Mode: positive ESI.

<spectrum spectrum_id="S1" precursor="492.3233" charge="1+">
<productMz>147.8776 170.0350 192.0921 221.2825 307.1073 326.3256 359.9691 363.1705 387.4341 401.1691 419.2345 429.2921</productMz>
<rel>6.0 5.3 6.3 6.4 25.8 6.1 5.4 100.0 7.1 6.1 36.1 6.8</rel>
<ann>"" "" "" "" "C16H20O4P+ (loss of C12H27N)" "" "" "C20H28O4P+ (loss of C8H19N)" "" "" "C24H36O4P+ (loss of C4H11N)" ""</ann>
</spectrum>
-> C28H47NO4P+; most likely C28H43O4P as [M+NH4]+. No structure assigned. (p = 0.74). Observed at 1272 s.
Chance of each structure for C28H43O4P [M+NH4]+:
bis(2,4-ditert-butylphenyl) hydrogen phosphate, CC(C)(C)c1ccc(OP(=O)(O)Oc2ccc(C(C)(C)C)cc2C(C)(C)C)c(C(C)(C)C)c1 (35%)
bis(2,6-ditert-butylphenyl) hydrogen phosphate, CC(C)(C)c1cccc(C(C)(C)C)c1OP(=O)(O)Oc1c(C(C)(C)C)cccc1C(C)(C)C (4%)
something else (61%)

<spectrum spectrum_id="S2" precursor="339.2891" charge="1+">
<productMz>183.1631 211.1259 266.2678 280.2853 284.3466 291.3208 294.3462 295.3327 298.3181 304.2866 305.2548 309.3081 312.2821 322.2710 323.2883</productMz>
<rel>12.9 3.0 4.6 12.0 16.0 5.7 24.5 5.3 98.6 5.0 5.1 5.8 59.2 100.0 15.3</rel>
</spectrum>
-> Ion formula probably C21H39O3+. A better scan would help confirm this. Much of the strong signal is not assigned to this ion. Observed at 1292 s.

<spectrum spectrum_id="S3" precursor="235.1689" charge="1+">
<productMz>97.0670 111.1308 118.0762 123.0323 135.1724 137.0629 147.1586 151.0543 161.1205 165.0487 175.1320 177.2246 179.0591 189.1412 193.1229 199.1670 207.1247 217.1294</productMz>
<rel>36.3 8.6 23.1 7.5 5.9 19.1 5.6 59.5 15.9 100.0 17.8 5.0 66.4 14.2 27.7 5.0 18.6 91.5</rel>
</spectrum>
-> Ion formula probably C15H23O2+. Much of the strong signal is not assigned to this ion. Observed at 1217 s.

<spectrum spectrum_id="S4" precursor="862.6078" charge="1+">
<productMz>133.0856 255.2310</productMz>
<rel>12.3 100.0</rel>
<ann>"C6H13O3+" "C16H31O2+"</ann>
</spectrum>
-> Tentatively CCCCCCCCCCCCCC(=O)OCCOCCOCCOCCOCCOCCOCCOCCOCCOCCOCCOCCOCCOCCO or a related isomer (C42H84O16, [M+NH4]+). Likely class: Fatty Acyls. (p = 0.52). Observed at 1184 s.
Chance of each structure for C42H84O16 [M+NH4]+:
CCCCCCCCCCCCCC(=O)OCCOCCOCCOCCOCCOCCOCCOCCOCCOCCOCCOCCOCCOCCO (48%)
something else (52%)

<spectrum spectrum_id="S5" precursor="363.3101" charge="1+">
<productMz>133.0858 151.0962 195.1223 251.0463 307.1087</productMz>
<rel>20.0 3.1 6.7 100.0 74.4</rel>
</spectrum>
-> Ion formula probably C20H43O5+. Much of the strong signal is not assigned to this ion. Observed at 1258 s.

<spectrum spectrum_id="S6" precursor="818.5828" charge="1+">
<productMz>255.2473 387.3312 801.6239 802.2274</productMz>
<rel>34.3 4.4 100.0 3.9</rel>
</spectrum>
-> Ion formula C40H84NO15+; adduct and structure open. A better scan would help confirm this. Much of the strong signal is not assigned to this ion. Observed at 1192 s.

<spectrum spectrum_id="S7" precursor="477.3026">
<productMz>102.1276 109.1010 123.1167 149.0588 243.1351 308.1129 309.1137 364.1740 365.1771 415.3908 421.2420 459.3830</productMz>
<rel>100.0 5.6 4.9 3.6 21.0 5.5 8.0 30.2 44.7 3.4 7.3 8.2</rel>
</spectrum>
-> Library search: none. No confident formula. Low-mass fragments fit 109.1010 C8H13+, 102.1276 C6H16N+. Observed at 1204 s.

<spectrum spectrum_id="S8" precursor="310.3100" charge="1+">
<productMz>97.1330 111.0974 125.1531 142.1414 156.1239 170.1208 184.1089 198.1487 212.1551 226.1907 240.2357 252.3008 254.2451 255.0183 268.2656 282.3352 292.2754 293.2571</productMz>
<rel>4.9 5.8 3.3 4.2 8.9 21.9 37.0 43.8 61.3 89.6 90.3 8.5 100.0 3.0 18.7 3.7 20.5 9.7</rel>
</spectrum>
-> Ion formula probably C20H40NO+. Much of the strong signal is not assigned to this ion. Observed at 1262 s.

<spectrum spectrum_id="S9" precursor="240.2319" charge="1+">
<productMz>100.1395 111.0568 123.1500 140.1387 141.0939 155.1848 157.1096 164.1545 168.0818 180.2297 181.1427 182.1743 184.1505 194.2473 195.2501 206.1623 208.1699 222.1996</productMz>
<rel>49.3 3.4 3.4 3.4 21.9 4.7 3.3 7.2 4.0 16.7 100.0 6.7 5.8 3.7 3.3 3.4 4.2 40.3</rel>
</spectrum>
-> Ion formula probably C15H30NO+. Much of the strong signal is not assigned to this ion. Observed at 1234 s.

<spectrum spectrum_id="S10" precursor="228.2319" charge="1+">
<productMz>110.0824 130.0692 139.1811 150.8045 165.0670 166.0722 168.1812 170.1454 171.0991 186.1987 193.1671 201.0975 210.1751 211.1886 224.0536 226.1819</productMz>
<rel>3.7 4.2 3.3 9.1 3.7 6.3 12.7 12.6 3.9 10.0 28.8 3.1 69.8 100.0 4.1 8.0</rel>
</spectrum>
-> Ion formula probably C14H30NO+. A better scan would help confirm this. Observed at 1210 s.

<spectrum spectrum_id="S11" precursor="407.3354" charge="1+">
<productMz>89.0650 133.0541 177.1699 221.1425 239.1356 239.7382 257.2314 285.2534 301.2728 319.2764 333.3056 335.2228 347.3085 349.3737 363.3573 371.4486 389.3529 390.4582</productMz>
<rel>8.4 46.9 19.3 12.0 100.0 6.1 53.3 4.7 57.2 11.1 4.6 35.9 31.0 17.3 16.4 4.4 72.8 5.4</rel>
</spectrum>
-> Ion formula probably C22H47O6+. A better scan would help confirm this. Much of the strong signal is not assigned to this ion. Observed at 1245 s.

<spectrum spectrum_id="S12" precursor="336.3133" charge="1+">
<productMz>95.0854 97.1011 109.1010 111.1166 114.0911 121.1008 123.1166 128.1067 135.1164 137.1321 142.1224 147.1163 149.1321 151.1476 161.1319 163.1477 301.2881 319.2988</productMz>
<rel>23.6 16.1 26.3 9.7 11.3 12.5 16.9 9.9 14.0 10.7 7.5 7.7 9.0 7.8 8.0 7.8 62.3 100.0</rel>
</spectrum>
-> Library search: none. No confident formula. Low-mass fragments fit 135.1164 C10H15+, 123.1166 C9H15+, 121.1008 C9H13+, 111.1166 C8H15+, 109.1010 C8H13+, 97.1011 C7H13+, 95.0854 C7H11+. Observed at 1294 s.

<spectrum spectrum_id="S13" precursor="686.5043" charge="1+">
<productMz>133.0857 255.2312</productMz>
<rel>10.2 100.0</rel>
<ann>"C6H13O3+" "C16H31O2+"</ann>
</spectrum>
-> Tentatively CCCCCCCCCCCCCC(=O)OCCOCCOCCOCCOCCOCCOCCOCCOCCOCCO or a related isomer (C34H68O12, [M+NH4]+). (p = 0.51). Observed at 1232 s.
Chance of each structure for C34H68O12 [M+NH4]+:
CCCCCCCCCCCCCC(=O)OCCOCCOCCOCCOCCOCCOCCOCCOCCOCCO (51%)
something else (49%)

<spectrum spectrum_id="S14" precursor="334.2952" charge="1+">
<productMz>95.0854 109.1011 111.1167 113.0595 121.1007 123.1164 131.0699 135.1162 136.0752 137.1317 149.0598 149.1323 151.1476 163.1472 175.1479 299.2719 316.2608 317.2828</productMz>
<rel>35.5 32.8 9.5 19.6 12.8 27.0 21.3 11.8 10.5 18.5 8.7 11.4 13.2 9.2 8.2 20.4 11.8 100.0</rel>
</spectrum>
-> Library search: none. No confident formula. Low-mass fragments fit 123.1164 C9H15+, 121.1007 C9H13+, 111.1167 C8H15+, 109.1011 C8H13+, 95.0854 C7H11+. Observed at 1201 s.

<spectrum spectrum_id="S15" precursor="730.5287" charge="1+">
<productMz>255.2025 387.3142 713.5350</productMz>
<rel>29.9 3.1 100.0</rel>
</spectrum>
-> Ion formula C36H76NO13+; adduct and structure open. A better scan would help confirm this. Observed at 1218 s.

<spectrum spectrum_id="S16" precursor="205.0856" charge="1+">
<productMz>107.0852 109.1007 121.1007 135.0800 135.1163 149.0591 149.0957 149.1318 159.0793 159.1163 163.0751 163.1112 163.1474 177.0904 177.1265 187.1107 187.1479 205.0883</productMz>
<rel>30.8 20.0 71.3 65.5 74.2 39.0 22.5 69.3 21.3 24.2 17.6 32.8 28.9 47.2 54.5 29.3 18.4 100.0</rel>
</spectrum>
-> Ion formula C12H13O3+; adduct and structure open. Observed at 1251 s.

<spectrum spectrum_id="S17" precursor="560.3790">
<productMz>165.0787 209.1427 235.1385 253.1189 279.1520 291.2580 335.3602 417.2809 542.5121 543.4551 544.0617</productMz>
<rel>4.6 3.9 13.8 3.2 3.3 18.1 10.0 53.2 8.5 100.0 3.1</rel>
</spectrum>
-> Ion formula probably C29H54NO9+. A better scan would help confirm this. Much of the strong signal is not assigned to this ion. Observed at 1200 s.

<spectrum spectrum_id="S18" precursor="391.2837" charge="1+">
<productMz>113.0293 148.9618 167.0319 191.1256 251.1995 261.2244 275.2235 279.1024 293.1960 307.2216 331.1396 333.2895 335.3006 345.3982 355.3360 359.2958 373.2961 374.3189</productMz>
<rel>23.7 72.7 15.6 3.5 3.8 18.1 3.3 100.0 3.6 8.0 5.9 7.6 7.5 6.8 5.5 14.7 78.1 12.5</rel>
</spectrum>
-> Ion formula probably C24H39O4+. Much of the strong signal is not assigned to this ion. Observed at 1283 s.

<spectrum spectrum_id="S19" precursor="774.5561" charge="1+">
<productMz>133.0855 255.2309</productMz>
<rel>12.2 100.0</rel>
<ann>"C6H13O3+" "C16H31O2+"</ann>
</spectrum>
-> Tentatively CCCCCCCCCCCCCC(=O)OCCOCCOCCOCCOCCOCCOCCOCCOCCOCCOCCOCCO or a related isomer (C38H76O14, [M+NH4]+). (p = 0.51). Observed at 1207 s.
Chance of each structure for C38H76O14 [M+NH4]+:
CCCCCCCCCCCCCC(=O)OCCOCCOCCOCCOCCOCCOCCOCCOCCOCCOCCOCCO (33%)
something else (67%)

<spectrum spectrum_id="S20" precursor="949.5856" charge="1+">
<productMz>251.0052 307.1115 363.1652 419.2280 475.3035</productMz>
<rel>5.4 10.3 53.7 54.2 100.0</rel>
<ann>"" "C23H15O+" "" "" ""</ann>
</spectrum>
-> C56H87O8P2+; most likely C28H43O4P as [2M+H]+. No structure assigned. Likely class: Organic phosphoric acids and derivatives. This ion alone may not settle the call. (p = 0.81). Observed at 1268 s.

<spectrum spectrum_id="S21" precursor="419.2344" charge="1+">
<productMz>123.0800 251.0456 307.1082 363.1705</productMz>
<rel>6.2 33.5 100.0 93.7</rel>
<ann>"C8H11O+" "C12H12O4P+ (loss of C12H24)" "C16H20O4P+ (loss of C8H16)" "C20H28O4P+ (loss of C4H8)"</ann>
</spectrum>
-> Tentatively CC(C)(C)c1ccc(OP(=O)(O)Oc2ccccc2C(C)(C)C)c(C(C)(C)C)c1 or a related isomer (C24H35O4P, [M+H]+). Likely class: Organic phosphoric acids and derivatives. (p = 0.50). Observed at 1264 s.
Chance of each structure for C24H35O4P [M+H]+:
CC(C)(C)c1ccc(OP(=O)(O)Oc2ccccc2C(C)(C)C)c(C(C)(C)C)c1 (11%)
CC(C)(C)c1ccc(OP(=O)(O)Oc2ccc(C(C)(C)C)cc2C(C)(C)C)cc1 (in silico) (5%)
something else (84%)

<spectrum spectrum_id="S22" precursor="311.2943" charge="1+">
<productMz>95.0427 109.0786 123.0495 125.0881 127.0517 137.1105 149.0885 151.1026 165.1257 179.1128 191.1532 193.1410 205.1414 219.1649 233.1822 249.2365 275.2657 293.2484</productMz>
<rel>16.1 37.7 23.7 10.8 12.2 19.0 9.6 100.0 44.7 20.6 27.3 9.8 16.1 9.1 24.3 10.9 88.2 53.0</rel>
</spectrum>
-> Ion formula probably C20H39O2+. Much of the strong signal is not assigned to this ion. Observed at 1196 s.

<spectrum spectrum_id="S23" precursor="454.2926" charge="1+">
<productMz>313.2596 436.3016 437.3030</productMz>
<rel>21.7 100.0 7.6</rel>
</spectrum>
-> Ion formula C21H45NO7P+; adduct and structure open. A better scan would help confirm this. Much of the strong signal is not assigned to this ion. Observed at 1284 s.

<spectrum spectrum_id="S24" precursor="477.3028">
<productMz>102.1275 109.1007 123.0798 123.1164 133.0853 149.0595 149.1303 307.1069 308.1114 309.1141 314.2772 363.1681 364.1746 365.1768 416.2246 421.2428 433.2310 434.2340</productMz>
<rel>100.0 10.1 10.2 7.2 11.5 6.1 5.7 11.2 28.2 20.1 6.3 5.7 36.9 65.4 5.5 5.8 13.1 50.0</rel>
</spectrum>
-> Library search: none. No confident formula. Low-mass fragments fit 123.1164 C9H15+, 109.1007 C8H13+, 102.1275 C6H16N+. Observed at 1269 s.

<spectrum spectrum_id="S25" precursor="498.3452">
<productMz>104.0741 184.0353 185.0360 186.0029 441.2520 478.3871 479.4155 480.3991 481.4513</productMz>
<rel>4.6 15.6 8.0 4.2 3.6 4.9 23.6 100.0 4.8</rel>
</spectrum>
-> Ion formula probably C24H51NO7P+. What was isolated is the M+2 isotope of that ion. Observed at 1247 s.

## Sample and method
Species: Homo sapiens
Instrument: LTQ Orbitrap Velos
Time: 0 h
Material: primary lung fibroblasts
Method: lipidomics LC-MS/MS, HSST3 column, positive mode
Treatment: mock infection (control)
Data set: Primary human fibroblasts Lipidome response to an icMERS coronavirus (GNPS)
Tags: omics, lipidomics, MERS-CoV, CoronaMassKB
